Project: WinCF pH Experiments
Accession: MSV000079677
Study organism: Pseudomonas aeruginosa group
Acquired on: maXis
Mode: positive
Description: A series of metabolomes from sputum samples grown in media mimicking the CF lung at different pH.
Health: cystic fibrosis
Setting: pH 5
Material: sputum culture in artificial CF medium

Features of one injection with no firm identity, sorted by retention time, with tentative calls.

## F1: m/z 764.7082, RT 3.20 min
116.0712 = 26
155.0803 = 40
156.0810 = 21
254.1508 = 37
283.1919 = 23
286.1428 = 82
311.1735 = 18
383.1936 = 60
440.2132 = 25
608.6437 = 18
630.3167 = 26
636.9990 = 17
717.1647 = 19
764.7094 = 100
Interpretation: Small ions: 156.0810 C11H10N+, 116.0712 C5H10NO2+.

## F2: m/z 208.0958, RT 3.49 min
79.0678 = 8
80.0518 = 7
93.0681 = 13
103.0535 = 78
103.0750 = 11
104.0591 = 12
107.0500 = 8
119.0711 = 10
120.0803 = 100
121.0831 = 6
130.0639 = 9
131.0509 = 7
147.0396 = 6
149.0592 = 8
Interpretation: Likely formula C11H13NO3 ([M+H]+, ion C11H14NO3+). Likely class: Carboxylic acids and derivatives.
Peak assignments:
- 103.0535 C8H7+ loss of C3H7NO3
- 103.0750 C5H11O2+ loss of C6H3NO
- 107.0500 C7H7O+ loss of C4H7NO2
- 119.0711 C5H11O3+ loss of C6H3N
- 120.0803 C8H10N+ loss of C3H4O3
- 130.0639 C9H8N+ loss of C2H6O3
- 149.0592 C9H9O2+ loss of C2H5NO
Ranked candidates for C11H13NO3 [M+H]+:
- N-acetylphenylalanine, CC(=O)NC(Cc1ccccc1)C(=O)O: 0.43
- none of these: 0.57

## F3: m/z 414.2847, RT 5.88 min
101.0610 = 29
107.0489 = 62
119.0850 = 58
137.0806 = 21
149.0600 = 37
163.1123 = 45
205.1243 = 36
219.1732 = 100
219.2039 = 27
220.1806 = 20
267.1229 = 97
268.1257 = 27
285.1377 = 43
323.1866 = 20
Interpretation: Best ion formula, uncertain: C22H40NO6+. Much of the strong signal is not assigned to this ion.

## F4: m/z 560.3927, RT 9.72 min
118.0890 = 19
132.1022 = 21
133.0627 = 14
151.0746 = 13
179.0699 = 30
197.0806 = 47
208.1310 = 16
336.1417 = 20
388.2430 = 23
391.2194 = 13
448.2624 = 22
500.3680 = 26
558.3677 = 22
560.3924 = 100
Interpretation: Small ions: 132.1022 C6H14NO2+.

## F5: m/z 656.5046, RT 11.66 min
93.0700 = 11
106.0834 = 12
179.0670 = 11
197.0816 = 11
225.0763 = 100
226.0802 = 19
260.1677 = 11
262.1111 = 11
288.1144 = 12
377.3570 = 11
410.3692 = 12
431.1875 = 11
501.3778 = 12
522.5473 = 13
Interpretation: Likely formula C37H66O8 ([M+NH4]+, ion C37H70NO8+). This scan alone may not settle the call.
Peak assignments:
- 93.0700 C7H9+
- 197.0816 C10H13O4+
- 225.0763 C11H13O5+
- 501.3778 C28H53O7+ loss of C9H17NO

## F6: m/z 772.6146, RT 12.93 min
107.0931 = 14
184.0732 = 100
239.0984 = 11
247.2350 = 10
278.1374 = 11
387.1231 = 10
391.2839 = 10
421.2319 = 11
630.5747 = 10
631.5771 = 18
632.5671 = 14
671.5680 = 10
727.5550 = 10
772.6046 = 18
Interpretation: Losses from the precursor: C2H7N to 727.5550.

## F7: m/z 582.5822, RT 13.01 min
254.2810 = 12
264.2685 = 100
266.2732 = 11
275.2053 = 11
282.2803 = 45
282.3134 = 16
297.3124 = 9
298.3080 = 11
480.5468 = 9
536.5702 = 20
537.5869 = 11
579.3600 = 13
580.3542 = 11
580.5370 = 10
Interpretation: Best ion formula, uncertain: C37H76NO3+. Likely class: Sphingolipids.
Peak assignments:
- 264.2685 C18H34N+
- 282.2803 C18H36NO+
- 282.3134 C19H40N+
- 480.5468 C33H70N+ loss of C4H6O3
